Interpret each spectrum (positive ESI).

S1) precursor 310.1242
- high (>50%): 166.9556 [C3H4O4PS+]
- mid (15-50%): 100.0215 [C4H6NS+] 116.0160 [C4H6NOS+] 118.0330
- low (<15%): 102.0236 133.0813 135.1145 139.1106 168.9576 177.1080 184.9656 198.0031 223.0184 [C7H12O4PS+ (loss of C5H13N)] 254.0603 [C8H17NO4PS+ (loss of C4H8)] 279.0817 [C11H20O4PS+ (loss of CH5N)] 291.1561 310.1218 [C12H25NO4PS+ (precursor)]
-> Likely formula C12H24NO4PS ([M+H]+, ion C12H25NO4PS+). RT 4.3 min.

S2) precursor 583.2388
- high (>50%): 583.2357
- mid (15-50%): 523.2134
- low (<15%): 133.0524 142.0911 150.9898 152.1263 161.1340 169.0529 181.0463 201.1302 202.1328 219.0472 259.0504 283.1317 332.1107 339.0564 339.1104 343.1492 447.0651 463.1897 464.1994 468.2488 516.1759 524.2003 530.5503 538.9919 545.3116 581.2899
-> Ion formula probably C26H40NaO13+. A better scan would help confirm this. RT 4.3 min.

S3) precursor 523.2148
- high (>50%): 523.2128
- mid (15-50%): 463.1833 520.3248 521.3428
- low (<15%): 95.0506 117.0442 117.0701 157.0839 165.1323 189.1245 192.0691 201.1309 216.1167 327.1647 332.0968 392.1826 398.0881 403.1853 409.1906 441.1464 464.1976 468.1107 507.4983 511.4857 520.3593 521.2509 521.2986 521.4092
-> Ion formula probably C24H36NaO11+. A better scan would help confirm this. RT 4.4 min.

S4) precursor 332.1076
- high (>50%): 149.0596 [C9H9O2+]
- mid (15-50%): 332.1063 [C16H18N3O3S+ (precursor)]
- low (<15%): 105.0352 111.0830 121.0975 141.0200 150.0664 [C7H8N3O+] 212.0839 221.0300 231.2031
-> Likely formula C16H17N3O3S ([M+H]+, ion C16H18N3O3S+). A better scan would help confirm this. RT 4.4 min.

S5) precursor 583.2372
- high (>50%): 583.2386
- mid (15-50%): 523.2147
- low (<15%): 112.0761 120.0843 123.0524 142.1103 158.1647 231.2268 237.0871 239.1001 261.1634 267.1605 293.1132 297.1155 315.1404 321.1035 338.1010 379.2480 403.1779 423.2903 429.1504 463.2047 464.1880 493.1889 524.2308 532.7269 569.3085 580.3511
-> Ion formula C26H40NaO13+; adduct and structure open. A better scan would help confirm this. RT 4.4 min.

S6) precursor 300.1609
- high (>50%): 112.0763 [C6H10NO+] 141.0695 [C11H9+] 169.0640 [C12H9O+] 300.1592 [C18H22NO3+ (precursor)]
- mid (15-50%): 149.0620 164.1069 [C10H14NO+] 197.0681 215.0718 216.0747
- low (<15%): 81.0696 [C6H9+] 95.0430 99.0424 115.0531 [C9H7+] 133.1053 165.0693 [C13H9+] 168.0542 170.0721 [C12H10O+•] 173.0623 179.0859 [C14H11+] 183.1286 187.0007 187.0758 [C12H11O2+] 198.0619 206.0984 212.0721 228.0612 281.1509 283.1806
-> Ion formula probably C18H22NO3+. A better scan would help confirm this. RT 4.4 min.
Candidates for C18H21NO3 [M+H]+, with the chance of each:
CC(C=CC(=O)N1CCCCC1)=Cc1ccc2c(c1)OCO2 0.06
O=C(CC=CC=Cc1ccc2c(c1)OCO2)N1CCCCC1 0.04
something else 0.90

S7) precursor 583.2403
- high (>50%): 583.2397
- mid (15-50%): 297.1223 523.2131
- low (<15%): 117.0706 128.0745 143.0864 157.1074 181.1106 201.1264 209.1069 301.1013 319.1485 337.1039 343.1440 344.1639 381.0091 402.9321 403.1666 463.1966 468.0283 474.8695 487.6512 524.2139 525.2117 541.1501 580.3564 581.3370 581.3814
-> Ion formula probably C28H39O13+. A better scan would help confirm this. RT 4.4 min.

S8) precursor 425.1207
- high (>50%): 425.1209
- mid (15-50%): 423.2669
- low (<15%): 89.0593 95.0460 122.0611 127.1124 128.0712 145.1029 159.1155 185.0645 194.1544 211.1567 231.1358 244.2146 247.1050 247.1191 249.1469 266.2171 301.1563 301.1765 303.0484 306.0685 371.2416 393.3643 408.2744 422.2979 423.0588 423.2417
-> Ion formula probably C21H22NaO8+. RT 4.4 min.

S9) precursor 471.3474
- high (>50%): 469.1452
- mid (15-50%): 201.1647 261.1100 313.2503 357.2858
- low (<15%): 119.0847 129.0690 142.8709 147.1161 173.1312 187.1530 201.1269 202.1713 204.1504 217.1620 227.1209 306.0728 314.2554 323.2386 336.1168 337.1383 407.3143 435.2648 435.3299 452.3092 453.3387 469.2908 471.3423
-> Ion formula C30H47O4+; adduct and structure open. RT 4.5 min.

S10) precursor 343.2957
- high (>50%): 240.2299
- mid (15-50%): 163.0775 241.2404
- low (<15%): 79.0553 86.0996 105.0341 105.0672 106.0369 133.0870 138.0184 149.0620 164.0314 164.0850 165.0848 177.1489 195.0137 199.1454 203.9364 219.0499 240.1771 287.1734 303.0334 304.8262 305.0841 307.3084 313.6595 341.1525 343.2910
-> Ion formula probably C19H39N2O3+. A better scan would help confirm this. RT 4.5 min.

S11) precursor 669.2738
- high (>50%): 669.2723 [C30H46NaO15+ (precursor)]
- mid (15-50%): 337.1063 [C20H17O5+] 353.1050 [C11H22NaO11+] 354.1051 609.2532
- low (<15%): 81.0704 [C6H9+] 141.0737 159.0733 167.0846 [C13H11+] 191.1782 [C14H23+] 218.1369 227.1425 [C16H19O+] 306.7793 321.0911 [C23H13O2+] 327.2217 343.0270 [C11H12NaO11+] 407.1895 430.2053 431.2651 [C22H39O8+] 438.2698 457.3717 489.2078 [C24H34NaO9+] 549.2381 597.3542 610.2596 611.2668 640.4183 667.4390
-> Ion formula probably C30H46NaO15+. A better scan would help confirm this. RT 4.6 min.

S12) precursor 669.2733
- high (>50%): 669.2760 [C30H46NaO15+ (precursor)]
- mid (15-50%): 337.1018 353.1016 [C20H17O6+] 609.2493 [C28H42NaO13+ (loss of C2H4O2)] 610.2497
- low (<15%): 117.0710 126.0961 169.0984 170.1004 185.1010 227.1424 [C16H19O+] 228.1485 269.8217 309.1500 309.1842 [C21H25O2+] 323.1819 [C16H28NaO5+] 338.1005 [C16H18O8+•] 354.1017 406.7155 407.1817 489.2095 [C24H34NaO9+] 533.0309 549.2299 550.2252 570.0367 609.1848 611.2649 [C28H44NaO13+ (loss of C2H2O2)] 667.3724
-> Ion formula probably C30H46NaO15+. A better scan would help confirm this. RT 4.6 min.

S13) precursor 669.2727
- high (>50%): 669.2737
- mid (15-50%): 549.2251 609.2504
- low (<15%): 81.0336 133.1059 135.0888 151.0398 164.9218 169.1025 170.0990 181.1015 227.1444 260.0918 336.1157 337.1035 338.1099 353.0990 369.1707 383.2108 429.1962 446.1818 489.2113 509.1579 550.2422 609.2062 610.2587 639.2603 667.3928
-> Ion formula probably C30H46NaO15+. A better scan would help confirm this. RT 4.6 min.

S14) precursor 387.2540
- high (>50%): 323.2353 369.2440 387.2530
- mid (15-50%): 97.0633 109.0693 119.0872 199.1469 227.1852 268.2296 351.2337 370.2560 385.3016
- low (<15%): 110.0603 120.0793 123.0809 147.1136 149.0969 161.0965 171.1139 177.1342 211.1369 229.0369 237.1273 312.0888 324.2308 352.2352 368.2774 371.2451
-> Mass differences fit H2O to 369.2440, 2 H2O to 351.2337. Fragments with one fitting formula: 123.0809 C8H11O+, 110.0603 C6H8NO+. Formula: undetermined. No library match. RT 4.6 min.

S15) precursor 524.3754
- high (>50%): 506.3625 [C33H48NO3+ (loss of H2O)] 524.3755 [C33H50NO4+ (precursor)]
- mid (15-50%): 507.3632
- low (<15%): 147.1184 154.0446 165.0120 196.1321 [C11H18NO2+] 197.9736 214.1619 247.1439 262.1488 278.1801 280.2234 296.2401 337.0567 391.2842 [C24H39O4+] 404.0940 419.2812 423.3561 438.7261 463.2529 467.2116 485.3320 489.8779 490.2697 506.4427 521.2969 522.3365
-> Ion formula probably C33H50NO4+. A better scan would help confirm this. RT 4.7 min.

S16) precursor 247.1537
- high (>50%): 89.0231 [C3H5O3+]
- mid (15-50%): 135.0306 145.0845 173.0804 [C8H13O4+ (loss of C4H10O)]
- low (<15%): 91.0287 99.0059 100.9904 105.0323 107.0326 110.9723 117.0168 173.0338 191.0919 [C8H15O5+ (loss of C4H8)] 214.8167 220.0846
-> Likely formula C12H22O5 ([M+H]+, ion C12H23O5+). A better scan would help confirm this. RT 4.7 min.
Candidates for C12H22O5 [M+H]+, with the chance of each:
dibutyl (s)-malate, CCCCOC(=O)CC(O)C(=O)OCCCC 0.17
butyl 2-(2-butoxy-2-oxoethoxy)acetate, CCCCOC(=O)COCC(=O)OCCCC 0.05
something else 0.78

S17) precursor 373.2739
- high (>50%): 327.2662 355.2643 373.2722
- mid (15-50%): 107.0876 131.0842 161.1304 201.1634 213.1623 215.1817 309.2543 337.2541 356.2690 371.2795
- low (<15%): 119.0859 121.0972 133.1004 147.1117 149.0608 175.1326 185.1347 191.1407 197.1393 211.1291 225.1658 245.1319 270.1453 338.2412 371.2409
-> Ion formula C24H37O3+; adduct and structure open. RT 4.7 min.

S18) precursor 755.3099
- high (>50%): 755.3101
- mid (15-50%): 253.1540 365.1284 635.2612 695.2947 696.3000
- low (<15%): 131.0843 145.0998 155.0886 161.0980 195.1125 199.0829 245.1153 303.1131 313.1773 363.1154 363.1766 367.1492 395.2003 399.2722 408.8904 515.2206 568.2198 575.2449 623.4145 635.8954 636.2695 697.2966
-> Ion formula C34H52NaO17+; adduct and structure open. A better scan would help confirm this. RT 4.8 min.

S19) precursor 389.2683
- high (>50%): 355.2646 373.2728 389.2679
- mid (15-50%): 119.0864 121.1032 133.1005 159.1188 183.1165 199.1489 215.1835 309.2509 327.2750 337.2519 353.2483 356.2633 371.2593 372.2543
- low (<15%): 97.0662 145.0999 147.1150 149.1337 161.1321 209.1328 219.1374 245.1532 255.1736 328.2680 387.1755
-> Ion formula probably C24H37O4+. RT 4.8 min.

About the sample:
Sample origin: Homo sapiens
MS platform: maXis
Study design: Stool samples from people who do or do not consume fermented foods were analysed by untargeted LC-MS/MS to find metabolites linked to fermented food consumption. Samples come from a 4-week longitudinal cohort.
Material: feces
Data set: Danone fermentation study
